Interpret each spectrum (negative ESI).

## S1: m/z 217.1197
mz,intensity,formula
59.014,100,C2H3O2-
61.989,7,
145.097,5,C6H13N2O2- (C3H4O2 lost)
156.982,20,
157.121,3,
Result: Ion C9H17N2O4-, likely [M-H]- of C9H18N2O4; structure open. Likely class: Carboxylic acids and derivatives. Estimated probability 0.84. The spectrum may be mixed. Observed at 7.5 min. Collision energy 30.

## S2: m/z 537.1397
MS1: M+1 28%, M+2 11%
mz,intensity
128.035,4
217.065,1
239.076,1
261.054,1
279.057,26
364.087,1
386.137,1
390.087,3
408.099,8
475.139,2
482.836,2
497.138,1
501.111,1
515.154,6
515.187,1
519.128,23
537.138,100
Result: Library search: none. Ranked ion formulas (unconfirmed): C29H21N4O7- (80% of fragment height). Mass differences fit H2O to 519.128, C5H7NO3 to 408.099. By mass alone: 128.035 C5H6NO3-. Observed at 7.9 min. Collision energy 30.

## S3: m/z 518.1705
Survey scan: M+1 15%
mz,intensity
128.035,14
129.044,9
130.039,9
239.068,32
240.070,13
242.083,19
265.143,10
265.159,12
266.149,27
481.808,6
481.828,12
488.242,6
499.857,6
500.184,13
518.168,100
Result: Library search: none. No confident formula. By mass alone: 128.035 C5H6NO3-. Observed at 7.9 min. Collision energy 30.

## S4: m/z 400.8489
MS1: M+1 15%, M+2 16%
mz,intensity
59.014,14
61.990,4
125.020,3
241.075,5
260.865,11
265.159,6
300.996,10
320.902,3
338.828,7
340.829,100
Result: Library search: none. No confident formula. Mass differences fit C2H4O2 to 340.829. By mass alone: 59.014 C2H3O2-. Observed at 8.0 min. Collision energy 30.

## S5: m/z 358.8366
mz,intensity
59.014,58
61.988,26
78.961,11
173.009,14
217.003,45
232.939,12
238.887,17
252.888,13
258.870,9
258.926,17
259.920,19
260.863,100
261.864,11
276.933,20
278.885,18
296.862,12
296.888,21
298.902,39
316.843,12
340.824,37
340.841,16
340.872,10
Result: Likely inorganic or metal-containing ion. A better scan would help confirm this. Estimated probability 0.78. The spectrum may be mixed. Observed at 8.4 min. Collision energy 30.

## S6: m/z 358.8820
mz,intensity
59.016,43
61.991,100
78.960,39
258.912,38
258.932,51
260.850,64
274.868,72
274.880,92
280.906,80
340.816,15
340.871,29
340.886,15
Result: Likely inorganic or metal-containing ion. A better scan would help confirm this. Estimated probability 0.77. Observed at 9.7 min. Collision energy 30.

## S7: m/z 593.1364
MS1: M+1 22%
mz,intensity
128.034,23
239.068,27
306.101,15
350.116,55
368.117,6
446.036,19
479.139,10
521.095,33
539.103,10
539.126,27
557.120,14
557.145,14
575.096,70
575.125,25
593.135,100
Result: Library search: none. No confident formula. Mass differences fit H2O to 575.125, 3 H2O to 539.103. Observed at 7.9 min. Collision energy 30.

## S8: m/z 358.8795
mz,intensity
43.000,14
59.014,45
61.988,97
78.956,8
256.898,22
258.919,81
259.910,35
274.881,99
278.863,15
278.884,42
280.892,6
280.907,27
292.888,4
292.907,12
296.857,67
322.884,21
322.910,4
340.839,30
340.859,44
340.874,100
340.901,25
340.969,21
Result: Likely inorganic or metal-containing ion. Estimated probability 0.80. Observed at 9.8 min. Collision energy 30.

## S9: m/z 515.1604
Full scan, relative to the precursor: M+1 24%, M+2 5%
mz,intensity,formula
128.035,68,C5H6NO3-
239.068,59,C10H11N2O5-
257.077,2,
350.096,3,
368.111,3,C15H18N3O8-
386.121,3,
479.135,2,
497.155,25,C20H25N4O11- (H2O lost)
515.164,100,precursor
Result: Ion C20H27N4O12-, likely [M-H]- of C20H28N4O12; structure open. Estimated probability 0.85. Observed at 7.8 min. Collision energy 30.
Structure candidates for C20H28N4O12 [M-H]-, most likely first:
  O=C(O)CCC(NC(=O)C(CCC(=O)O)NC(=O)C(CCC(=O)O)NC(=O)C1CCC(=O)N1)C(=O)O (in silico) 13%
  O=C(O)CCC1NC(=O)C(CCC(=O)O)NC(=O)C(CCC(=O)O)NC(=O)C(CCC(=O)O)NC1=O (in silico) 7%
  not listed 80%

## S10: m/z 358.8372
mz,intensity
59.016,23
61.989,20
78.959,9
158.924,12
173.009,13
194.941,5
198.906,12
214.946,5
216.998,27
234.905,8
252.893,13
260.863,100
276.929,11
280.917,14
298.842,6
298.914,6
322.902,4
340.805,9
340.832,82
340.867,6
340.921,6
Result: Likely inorganic or metal-containing ion. Estimated probability 0.80. Observed at 8.5 min. Collision energy 30.

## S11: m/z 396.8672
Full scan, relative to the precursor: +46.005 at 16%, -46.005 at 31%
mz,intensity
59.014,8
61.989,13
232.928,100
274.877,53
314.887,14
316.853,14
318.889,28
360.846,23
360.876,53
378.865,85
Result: Likely inorganic or metal-containing ion. A better scan would help confirm this. Estimated probability 0.78. Observed at 9.7 min. Collision energy 30.

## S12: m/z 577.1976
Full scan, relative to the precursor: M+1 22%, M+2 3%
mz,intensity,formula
89.030,2,
101.022,2,
113.025,1,
119.034,3,C4H7O4-
161.045,4,C6H9O5-
179.054,3,
235.074,2,
235.084,1,
253.092,10,C9H17O8-
323.097,5,C12H19O10-
383.115,2,
397.118,3,C11H25O15-
415.147,53,C15H27O13-
443.144,4,
485.177,4,
577.202,100,precursor
Result: Ion formula probably C21H37O18-. Estimated probability 0.80. Observed at 8.1 min. Collision energy 30.

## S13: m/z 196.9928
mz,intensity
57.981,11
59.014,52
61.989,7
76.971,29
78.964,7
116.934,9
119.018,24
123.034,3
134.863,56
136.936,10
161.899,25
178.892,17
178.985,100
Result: Likely inorganic or metal-containing ion. Estimated probability 0.80. The spectrum may be mixed. Observed at 10.3 min. Collision energy 30.

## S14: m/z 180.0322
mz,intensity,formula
59.014,12,C2H3O2-
66.000,52,
79.958,100,
Result: Ion formula probably C5H10NO4S-. Estimated probability 0.60. Observed at 10.3 min. Collision energy 30.
Structure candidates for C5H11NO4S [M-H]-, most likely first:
  Acamprosate, CC(=O)NCCCS(=O)(=O)O 49%
  not listed 51%

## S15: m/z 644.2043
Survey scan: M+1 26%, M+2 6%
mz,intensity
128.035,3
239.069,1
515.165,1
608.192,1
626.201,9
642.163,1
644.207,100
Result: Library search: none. Ranked ion formulas (unconfirmed): C21H44NO17P2- (90% of fragment height). Mass differences fit C5H7NO3 to 515.165. By mass alone: 128.035 C5H6NO3-. Observed at 8.1 min. Collision energy 30.

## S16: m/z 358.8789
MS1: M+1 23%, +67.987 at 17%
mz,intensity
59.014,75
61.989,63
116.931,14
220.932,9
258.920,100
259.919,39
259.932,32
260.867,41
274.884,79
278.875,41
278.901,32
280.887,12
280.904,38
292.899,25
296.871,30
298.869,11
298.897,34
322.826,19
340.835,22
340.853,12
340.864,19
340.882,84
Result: Likely inorganic or metal-containing ion. A better scan would help confirm this. Estimated probability 0.78. Observed at 9.8 min. Collision energy 30.

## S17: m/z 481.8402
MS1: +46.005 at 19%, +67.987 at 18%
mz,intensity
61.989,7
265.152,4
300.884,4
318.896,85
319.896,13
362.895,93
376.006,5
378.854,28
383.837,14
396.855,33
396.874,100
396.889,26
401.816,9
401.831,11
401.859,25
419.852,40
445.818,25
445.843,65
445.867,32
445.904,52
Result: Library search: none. No confident formula. Mass differences fit HCl to 445.867, 2 H2O to 445.818. Observed at 10.6 min. Collision energy 30.

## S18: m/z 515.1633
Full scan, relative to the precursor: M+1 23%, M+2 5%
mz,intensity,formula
128.036,73,C5H6NO3-
239.068,65,C10H11N2O5-
257.078,3,
350.101,2,
368.109,3,C15H18N3O8-
386.122,3,
479.145,2,
497.153,31,C20H25N4O11- (H2O lost)
515.165,100,precursor
Result: Ion C20H27N4O12-, likely [M-H]- of C20H28N4O12; structure open. Estimated probability 0.85. Observed at 7.9 min. Collision energy 30.
Structure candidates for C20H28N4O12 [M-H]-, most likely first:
  O=C(O)CCC(NC(=O)C(CCC(=O)O)NC(=O)C(CCC(=O)O)NC(=O)C1CCC(=O)N1)C(=O)O (in silico) 13%
  O=C(O)CCC1NC(=O)C(CCC(=O)O)NC(=O)C(CCC(=O)O)NC(=O)C(CCC(=O)O)NC1=O (in silico) 7%
  not listed 80%

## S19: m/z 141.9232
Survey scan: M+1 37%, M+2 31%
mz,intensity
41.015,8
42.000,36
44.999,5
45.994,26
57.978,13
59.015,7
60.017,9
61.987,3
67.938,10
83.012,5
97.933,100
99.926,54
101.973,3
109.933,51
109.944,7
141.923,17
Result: Likely inorganic or metal-containing ion. Estimated probability 0.80. Observed at 10.8 min. Collision energy 30.

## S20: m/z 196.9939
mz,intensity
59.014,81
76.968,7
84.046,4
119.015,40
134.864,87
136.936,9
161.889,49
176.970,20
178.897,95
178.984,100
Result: Likely inorganic or metal-containing ion. Estimated probability 0.80. The spectrum may be mixed. Observed at 10.3 min. Collision energy 30.

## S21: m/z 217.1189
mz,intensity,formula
59.014,100,C2H3O2-
61.989,4,
112.993,3,
145.098,6,C6H13N2O2- (C3H4O2 lost)
156.982,12,
157.121,3,
Result: Ion C9H17N2O4-, likely [M-H]- of C9H18N2O4; structure open. Likely class: Carboxylic acids and derivatives. Estimated probability 0.84. The spectrum may be mixed. Observed at 7.5 min. Collision energy 30.

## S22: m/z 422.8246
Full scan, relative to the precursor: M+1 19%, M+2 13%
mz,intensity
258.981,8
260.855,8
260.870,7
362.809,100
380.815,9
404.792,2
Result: Likely inorganic or metal-containing ion. Estimated probability 0.80. Observed at 8.0 min. Collision energy 30.

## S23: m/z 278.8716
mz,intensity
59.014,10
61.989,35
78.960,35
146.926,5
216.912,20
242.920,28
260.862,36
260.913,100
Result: Likely inorganic or metal-containing ion. Estimated probability 0.80. The spectrum may be mixed. Observed at 8.4 min. Collision energy 30.

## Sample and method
Study organism: Galaxea fascicularis, Clavularia inflata
Mass spectrometer: ABI Sciex 6600 TripleTOF
Preparation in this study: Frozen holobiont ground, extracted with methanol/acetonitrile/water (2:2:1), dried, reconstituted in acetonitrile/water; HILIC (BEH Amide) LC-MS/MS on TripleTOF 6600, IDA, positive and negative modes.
Sample: material: whole coral holobiont; treatment: heat stress (33 °C); method: HILIC, negative mode; time: 72 h
Study: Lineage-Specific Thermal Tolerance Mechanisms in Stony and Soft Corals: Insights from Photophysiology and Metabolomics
